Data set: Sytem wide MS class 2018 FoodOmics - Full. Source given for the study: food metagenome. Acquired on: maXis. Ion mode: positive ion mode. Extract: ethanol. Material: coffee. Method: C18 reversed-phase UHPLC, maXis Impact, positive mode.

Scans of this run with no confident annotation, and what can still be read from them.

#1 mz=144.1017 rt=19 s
69.0349 5
70.0663 10
98.0969 100 C6H12N+ loss of CH2O2
99.1009 8
142.0527 11
Assignment: Tentative composition C7H14NO2+. This spectrum alone may not be enough to confirm it.

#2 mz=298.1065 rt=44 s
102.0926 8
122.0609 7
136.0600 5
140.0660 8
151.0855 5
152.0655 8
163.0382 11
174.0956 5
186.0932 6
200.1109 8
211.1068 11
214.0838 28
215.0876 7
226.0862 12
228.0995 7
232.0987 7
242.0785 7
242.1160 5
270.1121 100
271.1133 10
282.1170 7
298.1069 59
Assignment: Likely metal adduct ion.

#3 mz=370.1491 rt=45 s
147.0440 100 C9H7O2+
148.0479 11
163.0403 6
185.0184 5
192.0872 25 C7H14NO5+ loss of C10H10O3
208.0983 11
238.0929 11 C8H16NO7+ loss of C9H8O
368.1348 4
Assignment: Likely formula C17H23NO8 ([M+H]+, ion C17H24NO8+).
Chance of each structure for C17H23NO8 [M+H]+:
  O=C(C=Cc1ccc(O)cc1)NCCOC1OC(CO)C(O)C(O)C1O (in silico) 0.11
  O=C(C=Cc1ccc(OC2OC(CO)C(O)C(O)C2O)cc1)NCCO (in silico) 0.08
  not listed 0.81

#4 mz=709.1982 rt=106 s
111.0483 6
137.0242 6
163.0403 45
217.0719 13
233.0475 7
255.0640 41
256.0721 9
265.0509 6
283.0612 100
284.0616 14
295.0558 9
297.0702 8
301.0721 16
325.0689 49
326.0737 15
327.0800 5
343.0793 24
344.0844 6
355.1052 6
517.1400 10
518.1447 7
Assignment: Likely formula C32H36O18 ([M+H]+, ion C32H37O18+).

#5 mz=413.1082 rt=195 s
135.0443 12 C8H7O2+
145.0279 18 C9H5O2+
147.0431 10 C9H7O2+
159.0483 5
163.0392 100
164.0432 5
173.0599 10 C11H9O2+
177.0548 5 C10H9O3+
181.0580 5
191.0733 4
201.0537 9 C12H9O3+
219.0660 10 C12H11O4+ loss of C6H10O7
220.0973 4
255.0233 4
330.1335 4
366.1359 4
394.1669 5
410.1832 4
411.1376 4
Assignment: Likely formula C18H20O11 ([M+H]+, ion C18H21O11+).

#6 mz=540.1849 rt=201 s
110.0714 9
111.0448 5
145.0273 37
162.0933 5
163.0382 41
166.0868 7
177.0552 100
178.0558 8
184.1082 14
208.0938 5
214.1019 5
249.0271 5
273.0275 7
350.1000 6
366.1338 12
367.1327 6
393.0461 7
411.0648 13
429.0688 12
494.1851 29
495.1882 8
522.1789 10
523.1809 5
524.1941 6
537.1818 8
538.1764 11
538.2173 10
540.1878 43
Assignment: By mass alone: 166.0868 C9H12NO2+, 110.0714 C5H8N3+. No formula scored well. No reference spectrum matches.

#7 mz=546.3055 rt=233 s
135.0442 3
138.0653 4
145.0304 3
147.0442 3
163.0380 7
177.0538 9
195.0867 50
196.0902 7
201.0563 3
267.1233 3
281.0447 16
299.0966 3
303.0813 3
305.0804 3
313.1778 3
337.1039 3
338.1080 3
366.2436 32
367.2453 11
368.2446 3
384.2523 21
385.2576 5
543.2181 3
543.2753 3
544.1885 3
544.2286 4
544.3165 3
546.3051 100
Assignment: Precursor loses C6H10O5 to 384.2523, C6H12O6 to 366.2436. No formula scored well. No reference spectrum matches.

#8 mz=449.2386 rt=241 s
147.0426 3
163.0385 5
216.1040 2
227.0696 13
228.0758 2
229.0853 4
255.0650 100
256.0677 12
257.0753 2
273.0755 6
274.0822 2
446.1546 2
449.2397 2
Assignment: Tentative composition C20H34N4NaO6+. This ion alone may not settle the call. Some main peaks are unassigned, so the spectrum may be mixed.

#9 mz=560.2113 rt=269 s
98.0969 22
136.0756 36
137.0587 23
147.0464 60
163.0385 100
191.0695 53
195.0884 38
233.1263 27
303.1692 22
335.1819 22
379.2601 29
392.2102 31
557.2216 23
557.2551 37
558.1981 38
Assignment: By mass alone: 136.0756 C8H10NO+, 98.0969 C6H12N+. Possible markers: 136.0756 (tyrosine immonium). No formula scored well. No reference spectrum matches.

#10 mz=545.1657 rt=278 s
120.0797 2
135.0423 3
145.0302 3
147.0531 2
148.0477 2
161.0586 2
163.0381 13
163.0763 12 C10H11O2+
164.0768 5
176.0514 2
177.0567 5
191.0702 100 C11H11O3+
192.0733 15
193.0733 4
255.1371 2
542.2509 2
543.2144 6
543.2681 2
Assignment: Likely formula C27H28O12 ([M+H]+, ion C27H29O12+). A better scan would help confirm this.
Chance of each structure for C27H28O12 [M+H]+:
  COc1ccc(C=CC(=O)OC2C(O)CC(O)(C(=O)O)CC2OC(=O)C=Cc2ccc(O)c(O)c2)cc1OC (in silico) 0.06
  COc1ccc(C=CC(=O)OC2CC(O)(C(=O)O)CC(O)C2OC(=O)C=Cc2ccc(O)c(OC)c2)cc1O 0.05
  not listed 0.89

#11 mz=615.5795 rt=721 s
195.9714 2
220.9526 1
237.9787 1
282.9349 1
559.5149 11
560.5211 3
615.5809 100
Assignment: Ion formula C38H76N2NaO2+; adduct and structure open. This ion alone may not settle the call.
